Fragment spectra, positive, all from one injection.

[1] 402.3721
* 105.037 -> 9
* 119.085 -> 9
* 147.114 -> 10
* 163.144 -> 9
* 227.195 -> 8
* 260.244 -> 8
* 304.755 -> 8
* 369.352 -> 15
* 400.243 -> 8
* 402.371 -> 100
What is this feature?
Tentative composition C27H48NO+. Observed at 564 s.

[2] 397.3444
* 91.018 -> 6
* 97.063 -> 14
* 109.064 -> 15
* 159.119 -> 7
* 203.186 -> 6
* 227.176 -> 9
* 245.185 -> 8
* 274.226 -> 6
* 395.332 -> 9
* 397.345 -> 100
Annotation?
Ion formula C28H45O+; adduct and structure open. This scan alone may not settle the call. Observed at 547 s.

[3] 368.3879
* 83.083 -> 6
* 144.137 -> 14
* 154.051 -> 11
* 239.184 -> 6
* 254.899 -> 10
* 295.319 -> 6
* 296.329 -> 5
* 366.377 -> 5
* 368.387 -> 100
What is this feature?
Tentative composition C24H50NO+. Observed at 534 s.

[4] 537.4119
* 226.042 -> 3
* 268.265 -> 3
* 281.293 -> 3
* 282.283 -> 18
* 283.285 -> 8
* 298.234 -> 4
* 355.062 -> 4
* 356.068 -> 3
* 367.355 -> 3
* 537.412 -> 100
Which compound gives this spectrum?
Tentative composition C30H58NaO6+. This ion alone may not settle the call. Observed at 556 s.

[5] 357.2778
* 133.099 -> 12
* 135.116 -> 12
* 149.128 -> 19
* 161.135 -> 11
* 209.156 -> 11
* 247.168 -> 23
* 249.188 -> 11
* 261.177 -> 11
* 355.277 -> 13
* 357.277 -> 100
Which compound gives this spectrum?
Tentative composition C24H37O2+. Observed at 534 s.

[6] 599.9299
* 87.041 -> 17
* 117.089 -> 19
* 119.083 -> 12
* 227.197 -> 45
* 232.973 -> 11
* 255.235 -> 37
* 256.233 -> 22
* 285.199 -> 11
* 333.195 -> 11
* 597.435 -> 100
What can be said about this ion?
No confident formula. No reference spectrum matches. Observed at 544 s.

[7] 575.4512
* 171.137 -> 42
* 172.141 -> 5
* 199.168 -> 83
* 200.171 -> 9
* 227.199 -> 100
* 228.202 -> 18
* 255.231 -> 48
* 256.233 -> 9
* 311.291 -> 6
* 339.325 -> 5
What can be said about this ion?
Tentative composition C32H63O8+. Observed at 524 s.
Possible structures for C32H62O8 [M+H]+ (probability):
- CCCCCCCCCCCCCC(=O)OCCOCCOCCOCCOCCOC(=O)CCCCCCC (in silico) 0.16
- other 0.84
Peak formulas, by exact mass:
- 171.137 C10H19O2+
- 199.168 C12H23O2+
- 227.199 C14H27O2+
- 255.231 C16H31O2+
- 339.325 C22H43O2+

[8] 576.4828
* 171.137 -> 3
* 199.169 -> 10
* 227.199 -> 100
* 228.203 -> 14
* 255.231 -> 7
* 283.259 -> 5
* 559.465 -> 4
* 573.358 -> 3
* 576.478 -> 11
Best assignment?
Tentatively CCCCCCCCCCCC(=O)OCCOCCOCCOCCOC(=O)CCCCCCCCCCC or a related isomer (C32H62O7, [M+NH4]+). Observed at 554 s.
Possible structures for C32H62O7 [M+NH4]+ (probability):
- CCCCCCCCCCCC(=O)OCCOCCOCCOCCOC(=O)CCCCCCCCCCC 0.65
- other 0.35
Peak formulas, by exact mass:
- 199.169 C12H23O2+
- 227.199 C14H27O2+
- 255.231 C16H31O2+
- 576.478 C32H66NO7+ (precursor)

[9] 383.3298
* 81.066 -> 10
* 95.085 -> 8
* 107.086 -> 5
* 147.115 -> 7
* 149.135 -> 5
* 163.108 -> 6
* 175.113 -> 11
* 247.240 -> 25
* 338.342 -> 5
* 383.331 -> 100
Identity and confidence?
Tentative composition C27H43O+. Observed at 553 s.

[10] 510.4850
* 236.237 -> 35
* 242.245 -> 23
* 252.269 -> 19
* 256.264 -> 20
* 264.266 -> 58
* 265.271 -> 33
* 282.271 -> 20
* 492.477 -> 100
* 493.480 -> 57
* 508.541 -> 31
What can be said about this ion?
Likely the lipid Cer 32:1;O2 (C32H63NO3, [M+H]+). Some main peaks are unassigned, so the spectrum may be mixed. Observed at 560 s.

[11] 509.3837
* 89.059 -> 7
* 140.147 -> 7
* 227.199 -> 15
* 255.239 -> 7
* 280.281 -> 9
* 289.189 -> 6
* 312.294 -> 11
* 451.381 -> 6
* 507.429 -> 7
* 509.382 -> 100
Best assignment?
Tentative composition C30H53O6+. This scan alone may not settle the call. Observed at 531 s.

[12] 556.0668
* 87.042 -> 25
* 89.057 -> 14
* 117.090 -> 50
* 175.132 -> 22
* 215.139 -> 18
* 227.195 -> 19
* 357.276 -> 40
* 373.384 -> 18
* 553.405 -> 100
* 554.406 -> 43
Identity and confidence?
No confident formula. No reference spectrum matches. Observed at 532 s.

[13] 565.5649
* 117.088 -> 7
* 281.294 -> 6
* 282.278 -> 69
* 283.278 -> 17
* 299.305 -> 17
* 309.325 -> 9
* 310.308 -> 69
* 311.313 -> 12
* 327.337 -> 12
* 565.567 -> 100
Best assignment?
Likely N-[2-(hexadecanoylamino)ethyl]octadecanamide, CCCCCCCCCCCCCCCCCC(=O)NCCNC(=O)CCCCCCCCCCCCCCC or a close isomer (C36H72N2O2, [M+H]+). Observed at 545 s.
Possible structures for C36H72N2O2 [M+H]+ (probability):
- N-[2-(hexadecanoylamino)ethyl]octadecanamide, CCCCCCCCCCCCCCCCCC(=O)NCCNC(=O)CCCCCCCCCCCCCCC 0.72
- other 0.28
Peak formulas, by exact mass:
- 281.294 C18H37N2+
- 282.278 C18H36NO+
- 299.305 C18H39N2O+
- 309.325 C20H41N2+
- 310.308 C20H40NO+
- 327.337 C20H43N2O+
- 565.567 C36H73N2O2+ (precursor)

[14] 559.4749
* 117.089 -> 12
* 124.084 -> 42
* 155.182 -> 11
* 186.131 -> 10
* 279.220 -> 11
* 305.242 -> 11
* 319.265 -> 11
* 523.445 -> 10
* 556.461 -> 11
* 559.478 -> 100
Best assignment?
No confident formula. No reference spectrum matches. Observed at 539 s.

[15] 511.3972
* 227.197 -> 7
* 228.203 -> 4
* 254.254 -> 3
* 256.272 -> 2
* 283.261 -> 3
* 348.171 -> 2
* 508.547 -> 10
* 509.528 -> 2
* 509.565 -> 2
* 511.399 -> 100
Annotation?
Tentative composition C28H56NaO6+. Observed at 522 s.

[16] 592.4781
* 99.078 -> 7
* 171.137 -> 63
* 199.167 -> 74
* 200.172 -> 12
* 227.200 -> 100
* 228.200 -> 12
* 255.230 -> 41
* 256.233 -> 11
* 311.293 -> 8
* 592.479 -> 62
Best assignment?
Tentative composition C32H66NO8+. This ion alone may not settle the call. Observed at 525 s.
Peak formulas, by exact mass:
- 171.137 C10H19O2+
- 227.200 C14H27O2+
- 255.230 C16H31O2+
- 311.293 C20H39O2+
- 592.479 C32H66NO8+ (precursor)

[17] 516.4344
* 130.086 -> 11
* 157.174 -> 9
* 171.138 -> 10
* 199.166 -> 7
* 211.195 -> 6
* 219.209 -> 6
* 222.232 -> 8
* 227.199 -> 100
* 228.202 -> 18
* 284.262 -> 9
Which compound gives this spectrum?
Tentative composition C30H59O6+. The selected precursor is its M+1 isotope peak. Observed at 559 s.

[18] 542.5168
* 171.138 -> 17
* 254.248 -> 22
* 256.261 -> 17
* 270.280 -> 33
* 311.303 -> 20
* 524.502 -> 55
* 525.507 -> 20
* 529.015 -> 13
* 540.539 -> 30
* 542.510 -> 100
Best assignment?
Ion formula C33H68NO4+; adduct and structure open. This scan alone may not settle the call. Observed at 549 s.

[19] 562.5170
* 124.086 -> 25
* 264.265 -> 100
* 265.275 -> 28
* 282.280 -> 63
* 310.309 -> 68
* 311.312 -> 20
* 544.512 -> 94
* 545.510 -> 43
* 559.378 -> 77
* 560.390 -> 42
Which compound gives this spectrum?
Tentative composition C36H68NO3+. This scan alone may not settle the call. Observed at 568 s.

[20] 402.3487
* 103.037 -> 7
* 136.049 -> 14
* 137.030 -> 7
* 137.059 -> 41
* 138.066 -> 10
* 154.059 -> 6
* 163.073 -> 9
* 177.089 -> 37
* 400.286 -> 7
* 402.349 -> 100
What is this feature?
No confident formula. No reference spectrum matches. Observed at 551 s.

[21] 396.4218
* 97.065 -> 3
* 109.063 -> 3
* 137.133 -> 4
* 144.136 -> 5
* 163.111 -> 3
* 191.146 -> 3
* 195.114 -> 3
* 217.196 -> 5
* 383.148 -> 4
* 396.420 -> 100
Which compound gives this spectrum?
Tentative composition C26H54NO+. This scan alone may not settle the call. Observed at 566 s.

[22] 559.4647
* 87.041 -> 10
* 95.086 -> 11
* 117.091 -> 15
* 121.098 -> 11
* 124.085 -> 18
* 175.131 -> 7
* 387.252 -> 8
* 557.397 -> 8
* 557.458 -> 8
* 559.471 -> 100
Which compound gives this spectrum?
Low-mass fragments fit 117.091 C6H13O2+, 95.086 C7H11+. No confident formula. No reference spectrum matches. Observed at 538 s.

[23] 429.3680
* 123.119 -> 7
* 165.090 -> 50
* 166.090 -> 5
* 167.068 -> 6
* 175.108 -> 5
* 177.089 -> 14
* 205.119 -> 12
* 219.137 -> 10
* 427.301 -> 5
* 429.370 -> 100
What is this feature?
Ranked ion formulas (unconfirmed): C24H49N2O4+ (score 0.30, explains 43%). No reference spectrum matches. Observed at 561 s.

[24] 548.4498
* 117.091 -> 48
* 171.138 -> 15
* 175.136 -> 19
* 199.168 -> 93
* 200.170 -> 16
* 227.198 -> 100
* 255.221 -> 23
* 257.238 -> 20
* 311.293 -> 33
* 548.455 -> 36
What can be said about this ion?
Tentative composition C30H62NO7+. This scan alone may not settle the call. Observed at 529 s.
Peak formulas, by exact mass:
- 117.091 C6H13O2+
- 171.138 C10H19O2+
- 175.136 C12H17N+•
- 199.168 C12H23O2+
- 311.293 C20H39O2+
- 548.455 C30H62NO7+ (precursor)

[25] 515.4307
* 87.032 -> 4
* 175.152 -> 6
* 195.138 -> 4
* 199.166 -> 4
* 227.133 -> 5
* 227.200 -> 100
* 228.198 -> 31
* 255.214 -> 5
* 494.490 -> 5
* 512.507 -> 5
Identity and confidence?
Tentative composition C30H59O6+. This scan alone may not settle the call. Observed at 558 s.
Possible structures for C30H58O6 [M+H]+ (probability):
- 2-[2-(2-dodecanoyloxyethoxy)ethoxy]ethyl dodecanoate, CCCCCCCCCCCC(=O)OCCOCCOCCOC(=O)CCCCCCCCCCC 0.11
- other 0.89
Peak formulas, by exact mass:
- 195.138 C12H19O2+
- 227.200 C14H27O2+

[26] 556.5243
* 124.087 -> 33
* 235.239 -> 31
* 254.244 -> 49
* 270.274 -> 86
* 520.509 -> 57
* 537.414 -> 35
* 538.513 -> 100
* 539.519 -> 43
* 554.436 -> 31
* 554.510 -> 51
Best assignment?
Neutral losses: H2O to 538.513. No confident formula. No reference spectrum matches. Observed at 563 s.

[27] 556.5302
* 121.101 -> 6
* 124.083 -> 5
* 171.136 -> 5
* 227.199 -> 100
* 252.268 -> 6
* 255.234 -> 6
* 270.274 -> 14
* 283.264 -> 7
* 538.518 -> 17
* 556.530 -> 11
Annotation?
Ion formula C34H70NO4+; adduct and structure open. This scan alone may not settle the call. Observed at 557 s.

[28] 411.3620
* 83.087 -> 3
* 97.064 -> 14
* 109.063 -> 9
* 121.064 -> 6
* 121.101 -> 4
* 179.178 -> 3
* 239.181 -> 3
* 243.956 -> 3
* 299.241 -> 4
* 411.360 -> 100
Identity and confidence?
Tentative composition C29H47O+. Observed at 565 s.

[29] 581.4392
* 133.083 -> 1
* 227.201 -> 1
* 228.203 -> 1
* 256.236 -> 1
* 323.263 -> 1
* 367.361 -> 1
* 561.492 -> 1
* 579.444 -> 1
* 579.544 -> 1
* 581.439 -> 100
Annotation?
Tentative composition C32H62NaO7+. Observed at 551 s.

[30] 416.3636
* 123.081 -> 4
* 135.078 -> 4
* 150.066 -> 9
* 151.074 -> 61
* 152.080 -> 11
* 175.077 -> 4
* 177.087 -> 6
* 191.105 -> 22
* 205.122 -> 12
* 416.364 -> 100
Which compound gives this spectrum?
Low-mass fragments fit 123.081 C8H11O+. Ranked ion formulas (unconfirmed): C26H46N3O+ (score 0.19, explains 49%). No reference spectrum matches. Observed at 567 s.

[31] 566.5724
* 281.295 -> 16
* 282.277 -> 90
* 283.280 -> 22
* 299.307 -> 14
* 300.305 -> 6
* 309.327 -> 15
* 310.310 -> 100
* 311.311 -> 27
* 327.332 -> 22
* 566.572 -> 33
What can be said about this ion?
Tentatively N-[2-(hexadecanoylamino)ethyl]octadecanamide, CCCCCCCCCCCCCCCCCC(=O)NCCNC(=O)CCCCCCCCCCCCCCC or a related isomer (C36H72N2O2, [M+H]+). The selected precursor is its M+1 isotope peak. Observed at 556 s.

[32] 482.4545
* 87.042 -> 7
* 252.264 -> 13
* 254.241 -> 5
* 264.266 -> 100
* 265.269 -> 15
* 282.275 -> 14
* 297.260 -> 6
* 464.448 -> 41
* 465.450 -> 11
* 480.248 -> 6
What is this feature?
Tentative composition C30H60NO3+. This ion alone may not settle the call. Observed at 528 s.
Peak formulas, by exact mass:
- 264.266 C18H34N+
- 464.448 C30H58NO2+

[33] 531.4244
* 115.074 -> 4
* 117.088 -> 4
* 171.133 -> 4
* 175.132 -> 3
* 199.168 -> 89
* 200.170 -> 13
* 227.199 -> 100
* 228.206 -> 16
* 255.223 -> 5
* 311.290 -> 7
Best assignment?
Ion formula C30H59O7+; adduct and structure open. This scan alone may not settle the call. Observed at 526 s.
Peak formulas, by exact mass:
- 199.168 C12H23O2+
- 227.199 C14H27O2+

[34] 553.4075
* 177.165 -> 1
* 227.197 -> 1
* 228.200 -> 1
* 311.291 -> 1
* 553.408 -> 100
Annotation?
Ion formula C30H58NaO7+; adduct and structure open. This ion alone may not settle the call. Observed at 527 s.

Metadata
Organism or sample type: Homo sapiens
Mass spectrometer: maXis
Study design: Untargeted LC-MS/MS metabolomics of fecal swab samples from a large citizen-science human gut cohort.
Run details: extract: 90% ethanol, resuspended in 50% methanol; clinical group: unhealthy (not otherwise specified); material: feces
Study: AmericanGut3K dataset
Keywords: Fecal
Repository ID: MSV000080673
